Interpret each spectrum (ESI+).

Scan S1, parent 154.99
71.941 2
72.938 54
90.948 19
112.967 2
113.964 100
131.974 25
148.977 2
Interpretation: Reads as inorganic or metal-containing ion. Confidence 0.80. RT = 5.1 min

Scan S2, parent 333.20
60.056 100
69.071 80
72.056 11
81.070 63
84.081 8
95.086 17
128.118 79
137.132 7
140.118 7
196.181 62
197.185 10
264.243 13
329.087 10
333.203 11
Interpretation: Small ions: 140.118 C7H14N3+, 137.132 C10H17+, 128.118 C6H14N3+, 95.086 C7H11+, 84.081 C5H10N+, 81.070 C6H9+, 69.071 C5H9+. RT = 5.2 min

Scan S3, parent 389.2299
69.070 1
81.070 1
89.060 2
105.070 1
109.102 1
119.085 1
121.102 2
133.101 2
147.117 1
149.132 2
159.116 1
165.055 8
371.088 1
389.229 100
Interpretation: Small ions: 149.132 C11H17+, 119.085 C9H11+, 109.102 C8H13+, 105.070 C8H9+, 89.060 C4H9O2+, 81.070 C6H9+, 69.070 C5H9+. RT = 5.2 min

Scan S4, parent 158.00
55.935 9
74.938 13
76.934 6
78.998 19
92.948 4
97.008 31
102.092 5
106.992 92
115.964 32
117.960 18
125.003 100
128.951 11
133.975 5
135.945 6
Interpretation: Reads as inorganic or metal-containing ion. This scan alone may not settle the call. Confidence 0.78. RT = 5.2 min

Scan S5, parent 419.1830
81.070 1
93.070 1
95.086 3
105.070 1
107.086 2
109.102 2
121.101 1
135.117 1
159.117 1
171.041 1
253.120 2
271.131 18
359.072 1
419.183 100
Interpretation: Small ions: 171.041 C6H7N2O4+, 159.117 C12H15+, 109.102 C8H13+, 107.086 C8H11+, 105.070 C8H9+, 95.086 C7H11+, 81.070 C6H9+. RT = 5.2 min

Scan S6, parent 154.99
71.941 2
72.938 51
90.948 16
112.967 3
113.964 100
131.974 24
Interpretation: Reads as inorganic or metal-containing ion. Confidence 0.80. RT = 5.2 min

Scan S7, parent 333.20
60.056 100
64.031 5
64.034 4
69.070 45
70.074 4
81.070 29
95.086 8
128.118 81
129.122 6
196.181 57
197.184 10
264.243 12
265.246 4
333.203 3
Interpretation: Small ions: 128.118 C6H14N3+, 95.086 C7H11+, 81.070 C6H9+, 69.070 C5H9+. RT = 5.3 min

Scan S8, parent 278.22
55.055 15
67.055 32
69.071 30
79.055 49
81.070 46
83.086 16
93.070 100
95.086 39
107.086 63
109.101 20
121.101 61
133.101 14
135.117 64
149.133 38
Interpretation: Tentative composition C18H29O2+. The selected precursor is its M+1 isotope peak. Confidence 0.74. RT = 5.3 min

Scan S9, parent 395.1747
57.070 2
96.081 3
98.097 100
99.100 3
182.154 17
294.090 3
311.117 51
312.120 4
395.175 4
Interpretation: Small ions: 98.097 C6H12N+. RT = 5.3 min

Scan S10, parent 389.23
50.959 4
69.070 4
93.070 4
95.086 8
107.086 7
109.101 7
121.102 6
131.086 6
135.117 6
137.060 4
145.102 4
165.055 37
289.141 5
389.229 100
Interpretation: Small ions: 145.102 C11H13+, 131.086 C10H11+, 109.101 C8H13+, 107.086 C8H11+, 95.086 C7H11+, 93.070 C7H9+, 69.070 C5H9+. RT = 5.3 min

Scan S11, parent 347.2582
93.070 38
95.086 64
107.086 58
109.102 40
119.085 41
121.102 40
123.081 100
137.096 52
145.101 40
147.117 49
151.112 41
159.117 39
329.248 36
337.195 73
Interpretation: Small ions: 159.117 C12H15+, 151.112 C10H15O+, 145.101 C11H13+, 137.096 C9H13O+, 123.081 C8H11O+, 119.085 C9H11+, 109.102 C8H13+, 107.086 C8H11+, 95.086 C7H11+, 93.070 C7H9+. RT = 5.3 min

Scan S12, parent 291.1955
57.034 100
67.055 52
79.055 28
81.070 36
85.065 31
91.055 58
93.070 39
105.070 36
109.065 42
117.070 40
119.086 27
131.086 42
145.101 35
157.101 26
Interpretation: Small ions: 157.101 C12H13+, 145.101 C11H13+, 131.086 C10H11+, 119.086 C9H11+, 117.070 C9H9+, 109.065 C7H9O+, 105.070 C8H9+, 93.070 C7H9+, 91.055 C7H7+, 85.065 C5H9O+, 81.070 C6H9+, 79.055 C6H7+, 67.055 C5H7+. RT = 5.3 min

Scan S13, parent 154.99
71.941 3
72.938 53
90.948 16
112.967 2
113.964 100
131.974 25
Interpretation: Reads as inorganic or metal-containing ion. Confidence 0.80. RT = 5.3 min

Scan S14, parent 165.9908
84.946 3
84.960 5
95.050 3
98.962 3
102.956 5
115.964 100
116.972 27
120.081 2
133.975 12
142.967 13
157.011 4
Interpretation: Reads as inorganic or metal-containing ion. Confidence 0.80. RT = 5.3 min

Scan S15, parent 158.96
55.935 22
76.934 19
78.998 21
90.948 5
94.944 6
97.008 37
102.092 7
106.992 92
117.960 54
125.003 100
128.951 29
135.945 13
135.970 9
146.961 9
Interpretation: Probably not a sample metabolite as such: calcium adduct ion, CaC4H2NO2Na+. Confidence 0.69. RT = 5.3 min

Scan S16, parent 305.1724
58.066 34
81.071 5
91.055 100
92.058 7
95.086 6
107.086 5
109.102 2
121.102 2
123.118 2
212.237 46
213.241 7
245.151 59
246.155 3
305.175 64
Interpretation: Small ions: 107.086 C8H11+, 95.086 C7H11+, 91.055 C7H7+, 58.066 C3H8N+. RT = 5.3 min

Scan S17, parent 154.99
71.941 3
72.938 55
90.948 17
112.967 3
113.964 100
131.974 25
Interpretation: Reads as inorganic or metal-containing ion. Confidence 0.80. RT = 5.4 min

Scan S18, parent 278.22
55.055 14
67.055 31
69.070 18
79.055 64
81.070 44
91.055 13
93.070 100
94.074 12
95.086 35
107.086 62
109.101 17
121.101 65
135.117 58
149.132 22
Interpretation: A weak lead: FA 18:3;O, C18H30O3, [M+H-H2O]+. The selected precursor is its M+1 isotope peak. Confidence 0.54. RT = 5.4 min

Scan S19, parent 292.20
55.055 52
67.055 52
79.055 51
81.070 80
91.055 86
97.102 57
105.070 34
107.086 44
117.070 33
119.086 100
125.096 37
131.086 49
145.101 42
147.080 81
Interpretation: Tentative composition C18H27O3+. The selected precursor is its M+1 isotope peak. Confidence 0.89. RT = 5.4 min

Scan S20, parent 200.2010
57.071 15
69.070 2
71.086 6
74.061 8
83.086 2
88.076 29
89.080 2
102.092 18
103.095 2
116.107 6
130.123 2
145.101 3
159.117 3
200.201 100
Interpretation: Small ions: 130.123 C7H16NO+, 116.107 C6H14NO+, 102.092 C5H12NO+, 88.076 C4H10NO+, 83.086 C6H11+, 74.061 C3H8NO+, 71.086 C5H11+, 69.070 C5H9+. RT = 5.4 min

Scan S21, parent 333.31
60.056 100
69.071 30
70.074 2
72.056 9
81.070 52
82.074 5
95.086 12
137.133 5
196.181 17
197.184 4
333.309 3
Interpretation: Likely formula C21H37N3 ([M+H]+, ion C21H38N3+). The selected precursor is its M+1 isotope peak. Confidence 0.76. RT = 5.4 min

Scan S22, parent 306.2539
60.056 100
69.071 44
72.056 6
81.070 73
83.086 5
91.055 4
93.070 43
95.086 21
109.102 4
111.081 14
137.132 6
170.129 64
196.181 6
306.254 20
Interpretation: Small ions: 170.129 C8H16N3O+, 137.132 C10H17+, 111.081 C7H11O+, 95.086 C7H11+, 93.070 C7H9+, 81.070 C6H9+, 69.071 C5H9+. RT = 5.4 min

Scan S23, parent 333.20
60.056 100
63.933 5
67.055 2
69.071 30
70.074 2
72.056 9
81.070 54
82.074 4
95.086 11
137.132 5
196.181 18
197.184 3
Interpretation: Small ions: 95.086 C7H11+, 81.070 C6H9+, 69.071 C5H9+. RT = 5.4 min

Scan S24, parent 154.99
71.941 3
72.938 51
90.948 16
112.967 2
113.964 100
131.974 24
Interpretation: Reads as inorganic or metal-containing ion. Confidence 0.80. RT = 5.4 min

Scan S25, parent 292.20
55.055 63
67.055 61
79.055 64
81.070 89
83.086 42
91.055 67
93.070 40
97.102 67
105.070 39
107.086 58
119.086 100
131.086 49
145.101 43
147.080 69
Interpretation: Tentative composition C18H27O3+. The selected precursor is its M+1 isotope peak. Confidence 0.89. RT = 5.4 min

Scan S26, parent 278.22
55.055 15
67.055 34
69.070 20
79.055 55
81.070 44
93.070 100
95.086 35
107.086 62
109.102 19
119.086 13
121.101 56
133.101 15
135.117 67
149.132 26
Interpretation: Tentative composition C18H29O2+. The selected precursor is its M+1 isotope peak. Confidence 0.62. RT = 5.4 min

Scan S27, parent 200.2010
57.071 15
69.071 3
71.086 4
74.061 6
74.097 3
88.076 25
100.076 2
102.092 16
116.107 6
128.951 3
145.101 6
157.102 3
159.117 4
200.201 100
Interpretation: Small ions: 116.107 C6H14NO+, 102.092 C5H12NO+, 100.076 C5H10NO+, 88.076 C4H10NO+, 74.097 C4H12N+, 74.061 C3H8NO+, 71.086 C5H11+, 69.071 C5H9+. RT = 5.4 min

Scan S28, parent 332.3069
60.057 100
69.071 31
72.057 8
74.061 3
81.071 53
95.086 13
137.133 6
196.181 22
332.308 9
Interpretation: Small ions: 137.133 C10H17+, 95.086 C7H11+. RT = 5.4 min

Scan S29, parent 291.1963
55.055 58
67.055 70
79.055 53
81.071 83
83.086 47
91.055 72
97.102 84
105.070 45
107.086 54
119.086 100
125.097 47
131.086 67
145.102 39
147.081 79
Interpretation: Small ions: 145.102 C11H13+, 131.086 C10H11+, 125.097 C8H13O+, 119.086 C9H11+, 105.070 C8H9+, 97.102 C7H13+. RT = 5.4 min

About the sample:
Organism: Euphorbiaceae
MS platform: Q-Exactive Plus
Preparation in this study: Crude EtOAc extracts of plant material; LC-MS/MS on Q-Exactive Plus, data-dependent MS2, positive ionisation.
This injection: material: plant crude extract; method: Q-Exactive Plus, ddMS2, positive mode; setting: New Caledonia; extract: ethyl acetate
Study: New Caledonian Euphorbiaceae part2
